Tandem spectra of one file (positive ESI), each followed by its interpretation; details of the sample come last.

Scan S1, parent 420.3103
81.070: 13 [C6H9+] / 93.070: 13 [C7H9+] / 95.086: 16 [C7H11+] / 107.085: 16 [C8H11+] / 109.101: 12 [C8H13+] / 116.070: 13 [C5H10NO2+] / 121.101: 12 [C9H13+] / 133.101: 12 [C10H13+] / 245.226: 14 [C18H29+] / 273.221: 19 [C19H29O+] / 306.206: 47 [C18H28NO3+] / 388.284: 100 [C24H38NO3+ (loss of CH4O)] / 389.288: 27 / 420.311: 17 [C25H42NO4+ precursor]
Assignment: Likely formula C25H41NO4 ([M+H]+, ion C25H42NO4+). tR 780 s.

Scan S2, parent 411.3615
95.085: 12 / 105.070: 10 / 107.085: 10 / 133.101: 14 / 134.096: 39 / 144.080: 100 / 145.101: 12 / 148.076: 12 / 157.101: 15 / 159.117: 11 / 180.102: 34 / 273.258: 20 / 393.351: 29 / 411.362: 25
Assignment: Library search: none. No confident formula. Precursor loses H2O to 393.351. Small ions: 159.117 C12H15+, 157.101 C12H13+, 145.101 C11H13+, 144.080 C10H10N+, 134.096 C9H12N+, 133.101 C10H13+, 107.085 C8H11+, 105.070 C8H9+, 95.085 C7H11+. tR 779 s.

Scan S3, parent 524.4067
86.096: 20 [C5H12N+] / 104.107: 100 [C5H14NO+] / 105.110: 6 / 124.999: 25 [C2H6O4P+] / 137.060: 7 [C8H9O2+] / 166.062: 5 [C5H13NO3P+] / 184.073: 52 [C5H15NO4P+] / 244.971: 3 / 246.968: 5 / 287.156: 5 / 473.220: 5 / 494.347: 8 / 522.391: 5 / 524.408: 84 [C27H59NO6P+ precursor]
Assignment: Likely formula C27H58NO6P ([M+H]+, ion C27H59NO6P+). tR 786 s.

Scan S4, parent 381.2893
81.070: 2 / 95.085: 3 / 98.984: 6 / 109.101: 5 [C8H13+] / 123.117: 3 / 144.080: 100 [C10H10N+] / 145.084: 11 / 155.010: 8 / 161.107: 20 [C10H13N2+] / 313.227: 2 / 325.227: 4 / 381.290: 29 [C25H37N2O+ precursor]
Assignment: Likely formula C25H36N2O ([M+H]+, ion C25H37N2O+). tR 773 s.
Chance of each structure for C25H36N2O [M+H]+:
  CC(C)=CCCC(C)=CCCC(C)CC(=O)NCCc1c[nH]c2ccccc12 (in silico): 0.16
  none of these: 0.84

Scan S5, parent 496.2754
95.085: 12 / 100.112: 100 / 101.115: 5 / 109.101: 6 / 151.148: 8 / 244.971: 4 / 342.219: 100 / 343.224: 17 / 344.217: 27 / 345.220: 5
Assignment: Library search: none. No confident formula. Small ions: 151.148 C11H19+, 109.101 C8H13+, 100.112 C6H14N+, 95.085 C7H11+. tR 792 s.

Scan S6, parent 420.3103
81.070: 14 [C6H9+] / 93.070: 16 [C7H9+] / 95.085: 19 [C7H11+] / 105.070: 13 [C8H9+] / 107.086: 16 [C8H11+] / 116.071: 12 [C5H10NO2+] / 121.101: 15 [C9H13+] / 133.101: 13 [C10H13+] / 245.226: 13 [C18H29+] / 273.221: 17 [C19H29O+] / 306.206: 43 [C18H28NO3+] / 388.285: 100 [C24H38NO3+ (loss of CH4O)] / 389.288: 25 / 420.311: 17 [C25H42NO4+ precursor]
Assignment: Likely formula C25H41NO4 ([M+H]+, ion C25H42NO4+). tR 783 s.

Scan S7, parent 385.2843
81.070: 3 / 95.085: 9 [C7H11+] / 100.112: 4 / 109.101: 5 [C8H13+] / 123.117: 3 / 144.080: 100 [C10H10N+] / 145.084: 11 / 159.091: 5 [C10H11N2+] / 160.075: 7 [C10H10NO+] / 177.103: 3 / 385.285: 45 [C24H37N2O2+ precursor]
Assignment: Likely formula C24H36N2O2 ([M+H]+, ion C24H37N2O2+). tR 804 s.

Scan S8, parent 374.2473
79.054: 7 [C6H7+] / 91.054: 8 [C7H7+] / 95.085: 7 [C7H11+] / 103.054: 8 [C8H7+] / 105.070: 100 [C8H9+] / 129.069: 9 [C10H9+] / 130.065: 8 [C9H8N+] / 141.070: 10 [C11H9+] / 148.075: 24 [C9H10NO+] / 155.085: 10 [C12H11+] / 169.101: 8 [C13H13+] / 211.149: 11 [C16H19+] / 282.243: 25 / 374.248: 76 [C26H32NO+ precursor]
Assignment: Likely formula C26H31NO ([M+H]+, ion C26H32NO+). tR 799 s.

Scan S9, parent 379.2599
85.101: 3 / 95.086: 3 / 98.984: 78 [H4O4P+] / 105.069: 3 / 107.085: 3 / 109.101: 3 / 144.080: 30 / 145.082: 2 / 155.010: 100 [C3H8O5P+] / 156.014: 4 / 161.107: 5 / 226.144: 3 / 377.288: 6 / 379.261: 22 [C19H40O5P+ precursor]
Assignment: Ion formula probably C19H40O5P+. tR 780 s.

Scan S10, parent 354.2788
105.070: 5 [C8H9+] / 122.096: 2 / 144.080: 100 [C10H10N+] / 145.083: 3 / 161.107: 18 / 340.262: 3 / 354.279: 2 [C24H36NO+ precursor]
Assignment: Likely formula C24H35NO ([M+H]+, ion C24H36NO+). Likely class: Fatty Acyls. This scan alone may not settle the call. tR 804 s.

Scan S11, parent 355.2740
81.070: 3 / 93.070: 4 [C7H9+] / 95.086: 3 / 107.085: 3 / 121.101: 4 [C9H13+] / 144.080: 100 [C10H10N+] / 145.084: 11 / 149.096: 3 / 161.107: 9 [C10H13N2+] / 163.148: 4 [C12H19+] / 170.117: 3 / 337.289: 2 / 353.208: 43 / 355.274: 50 [C23H35N2O+ precursor]
Assignment: Likely formula C23H34N2O ([M+H]+, ion C23H35N2O+). tR 766 s.

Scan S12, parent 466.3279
93.070: 7 [C7H9+] / 95.085: 9 [C7H11+] / 107.086: 7 [C8H11+] / 125.060: 26 [C7H9O2+] / 133.101: 7 [C10H13+] / 143.070: 8 [C7H11O3+] / 144.081: 20 [C10H10N+] / 294.315: 54 [C20H40N+] / 295.319: 9 / 312.326: 12 [C20H42NO+] / 429.300: 7 / 447.312: 9 / 448.316: 9 [C23H47NO5P+ (loss of H2O)] / 466.329: 100 [C23H49NO6P+ precursor]
Assignment: Probably LPE O-18:1, C23H48NO6P, as [M+H]+. tR 756 s.

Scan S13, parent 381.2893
81.070: 3 / 95.085: 4 [C7H11+] / 100.112: 5 [C6H14N+] / 105.070: 4 / 107.086: 3 / 109.101: 6 [C8H13+] / 119.085: 3 / 123.117: 4 / 144.080: 100 [C10H10N+] / 145.084: 9 / 147.117: 3 / 161.107: 17 [C10H13N2+] / 325.228: 4 [C21H29N2O+ (loss of C4H8)] / 381.290: 31 [C25H37N2O+ precursor]
Assignment: Likely formula C25H36N2O ([M+H]+, ion C25H37N2O+). tR 770 s.
Chance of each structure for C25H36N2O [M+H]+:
  CC(C)=CCCC(C)=CCCC(C)CC(=O)NCCc1c[nH]c2ccccc12 (in silico): 0.16
  none of these: 0.84

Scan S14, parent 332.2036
95.085: 5 [C7H11+] / 105.070: 6 [C8H9+] / 107.085: 3 [C8H11+] / 111.080: 14 [C7H11O+] / 124.021: 12 [C6H6NS+] / 125.029: 8 [C6H7NS+•] / 126.036: 5 [C6H8NS+] / 138.037: 11 [C7H8NS+] / 206.100: 4 [C12H16NS+] / 220.115: 3 [C13H18NS+] / 248.110: 7 [C14H18NOS+ (loss of C6H12)] / 316.209: 18 / 330.279: 4 / 332.204: 100 [C20H30NOS+ precursor]
Assignment: Ion formula probably C20H30NOS+. tR 802 s.

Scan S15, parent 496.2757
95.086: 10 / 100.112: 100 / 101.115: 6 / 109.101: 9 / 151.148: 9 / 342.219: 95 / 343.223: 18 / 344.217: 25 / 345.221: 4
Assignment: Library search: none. No confident formula. Small ions: 151.148 C11H19+, 109.101 C8H13+, 100.112 C6H14N+, 95.086 C7H11+. tR 791 s.

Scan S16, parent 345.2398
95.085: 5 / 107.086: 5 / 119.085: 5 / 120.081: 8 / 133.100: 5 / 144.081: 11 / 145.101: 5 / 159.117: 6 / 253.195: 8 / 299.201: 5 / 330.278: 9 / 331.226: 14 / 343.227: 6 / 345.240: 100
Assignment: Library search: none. No confident formula. Small ions: 145.101 C11H13+, 144.081 C10H10N+, 133.100 C10H13+, 120.081 C8H10N+, 119.085 C9H11+, 107.086 C8H11+, 95.085 C7H11+. Often a marker: 120.081 (phenylalanine immonium); isomers are possible. tR 761 s.

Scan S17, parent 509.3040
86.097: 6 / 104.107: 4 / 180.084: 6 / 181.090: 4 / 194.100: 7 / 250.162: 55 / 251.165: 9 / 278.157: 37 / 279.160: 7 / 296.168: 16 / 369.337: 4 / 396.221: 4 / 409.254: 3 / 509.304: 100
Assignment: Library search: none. Tentative formulas, best first: C27H45N2O5S+ (score 0.08, explains 92%). Small ions: 104.107 C5H14NO+, 86.097 C5H12N+. tR 795 s.

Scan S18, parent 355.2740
81.070: 2 / 93.070: 3 / 95.086: 3 / 107.086: 2 / 121.101: 3 / 144.081: 100 [C10H10N+] / 145.084: 11 / 161.107: 11 [C10H13N2+] / 163.148: 3 / 170.117: 3 / 212.200: 3 / 337.289: 3 / 353.208: 53 / 355.274: 55 [C23H35N2O+ precursor]
Assignment: Likely formula C23H34N2O ([M+H]+, ion C23H35N2O+). tR 765 s.

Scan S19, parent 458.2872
95.086: 5 [C7H11+] / 107.085: 4 [C8H11+] / 144.080: 6 [C10H10N+] / 147.117: 4 [C11H15+] / 159.117: 3 [C12H15+] / 301.213: 3 [C18H30NaO2+] / 398.267: 17 / 399.271: 5 / 458.288: 100 [C25H41NNaO5+ precursor]
Assignment: Likely formula C25H41NO5 ([M+Na]+, ion C25H41NNaO5+). tR 775 s.

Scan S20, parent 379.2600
81.071: 2 / 85.101: 2 / 95.085: 2 / 98.984: 79 [H4O4P+] / 107.085: 2 / 109.101: 3 / 123.117: 2 / 144.080: 21 / 155.010: 100 [C3H8O5P+] / 156.014: 4 / 161.107: 3 / 226.142: 2 / 377.287: 6 / 379.260: 21 [C19H40O5P+ precursor]
Assignment: Ion formula probably C19H40O5P+. tR 781 s.

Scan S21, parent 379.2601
85.101: 3 / 98.984: 55 [H4O4P+] / 121.102: 2 / 144.080: 11 / 155.010: 100 [C3H8O5P+] / 156.014: 4 / 161.107: 3 / 377.287: 5 / 379.259: 22 [C19H40O5P+ precursor]
Assignment: Ion formula probably C19H40O5P+. tR 783 s.

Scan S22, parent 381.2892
81.070: 2 / 95.086: 2 / 98.984: 26 / 109.101: 4 [C8H13+] / 123.117: 3 / 144.080: 100 [C10H10N+] / 145.084: 11 / 155.010: 31 / 161.107: 18 [C10H13N2+] / 325.228: 3 / 379.261: 6 / 381.290: 20 [C25H37N2O+ precursor]
Assignment: Likely formula C25H36N2O ([M+H]+, ion C25H37N2O+). tR 776 s.
Chance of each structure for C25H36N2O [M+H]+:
  CC(C)=CCCC(C)=CCCC(C)CC(=O)NCCc1c[nH]c2ccccc12 (in silico): 0.16
  none of these: 0.84

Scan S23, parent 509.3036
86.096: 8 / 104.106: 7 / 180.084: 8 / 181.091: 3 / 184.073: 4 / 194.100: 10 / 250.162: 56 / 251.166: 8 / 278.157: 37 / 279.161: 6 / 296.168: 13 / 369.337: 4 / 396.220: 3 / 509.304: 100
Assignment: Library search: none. Tentative formulas, best first: C27H45N2O5S+ (score 0.49, explains 100%). Small ions: 104.106 C5H14NO+, 86.096 C5H12N+. tR 797 s.

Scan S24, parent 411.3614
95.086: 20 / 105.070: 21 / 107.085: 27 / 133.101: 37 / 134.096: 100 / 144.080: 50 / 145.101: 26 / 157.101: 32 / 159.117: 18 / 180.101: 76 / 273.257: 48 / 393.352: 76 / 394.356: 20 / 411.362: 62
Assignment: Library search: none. No confident formula. Precursor loses H2O to 393.352. Small ions: 159.117 C12H15+, 157.101 C12H13+, 145.101 C11H13+, 144.080 C10H10N+, 134.096 C9H12N+, 133.101 C10H13+, 107.085 C8H11+, 105.070 C8H9+, 95.086 C7H11+. tR 775 s.

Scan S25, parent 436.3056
81.069: 16 [C6H9+] / 95.085: 18 [C7H11+] / 107.085: 16 [C8H11+] / 109.101: 13 [C8H13+] / 121.101: 14 [C9H13+] / 132.081: 11 [C9H10N+] / 135.116: 12 [C10H15+] / 159.091: 29 / 160.075: 55 [C10H10NO+] / 177.102: 25 / 376.284: 100 [C23H38NO3+ (loss of C2H4O2)] / 377.287: 26 / 434.266: 12 / 436.305: 49 [C25H42NO5+ precursor]
Assignment: Ion formula probably C25H42NO5+. tR 777 s.

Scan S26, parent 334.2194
95.086: 9 [C7H11+] / 107.086: 14 [C8H11+] / 109.101: 5 [C8H13+] / 121.102: 6 [C9H13+] / 124.021: 13 [C6H6NS+] / 125.029: 8 / 126.036: 6 [C6H8NS+] / 138.037: 23 [C7H8NS+] / 166.069: 9 [C9H12NS+] / 232.115: 17 [C14H18NS+] / 316.209: 100 [C20H30NS+ (loss of H2O)] / 317.212: 25 / 318.224: 18 / 332.204: 11
Assignment: Ion formula probably C20H32NOS+. tR 782 s.

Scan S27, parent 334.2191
81.070: 7 [C6H9+] / 95.085: 6 [C7H11+] / 107.086: 13 [C8H11+] / 121.101: 6 [C9H13+] / 124.021: 9 [C6H6NS+] / 126.037: 6 [C6H8NS+] / 135.115: 5 [C10H15+] / 138.037: 19 [C7H8NS+] / 166.068: 6 [C9H12NS+] / 192.083: 5 [C11H14NS+] / 232.115: 17 [C14H18NS+] / 316.209: 100 [C20H30NS+ (loss of H2O)] / 317.212: 18 / 318.208: 5
Assignment: Ion formula probably C20H32NOS+. tR 778 s.

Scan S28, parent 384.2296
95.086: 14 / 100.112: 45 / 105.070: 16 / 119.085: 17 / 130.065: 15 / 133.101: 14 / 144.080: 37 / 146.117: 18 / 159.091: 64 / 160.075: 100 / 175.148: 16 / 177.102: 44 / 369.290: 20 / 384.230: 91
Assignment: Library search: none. No confident formula. Small ions: 159.091 C10H11N2+, 144.080 C10H10N+, 133.101 C10H13+, 130.065 C9H8N+, 119.085 C9H11+, 105.070 C8H9+, 100.112 C6H14N+, 95.086 C7H11+. Often a marker: 159.091 (tryptophan immonium), 130.065 (indole methylene); isomers are possible. tR 768 s.

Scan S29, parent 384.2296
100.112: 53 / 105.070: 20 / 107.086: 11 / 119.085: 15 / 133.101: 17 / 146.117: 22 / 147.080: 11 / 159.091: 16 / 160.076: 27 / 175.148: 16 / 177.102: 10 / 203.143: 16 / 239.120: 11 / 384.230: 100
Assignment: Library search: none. No confident formula. Small ions: 159.091 C10H11N2+, 146.117 C7H16NO2+, 133.101 C10H13+, 119.085 C9H11+, 107.086 C8H11+, 105.070 C8H9+, 100.112 C6H14N+. Often a marker: 159.091 (tryptophan immonium); isomers are possible. tR 765 s.

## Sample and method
Species: Callyspongia (sponge)
Method: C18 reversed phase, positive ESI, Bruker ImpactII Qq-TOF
Material: frozen sponge tissue
Extract: dichloromethane-methanol (1:1)
Setting: Solomon Islands
Project: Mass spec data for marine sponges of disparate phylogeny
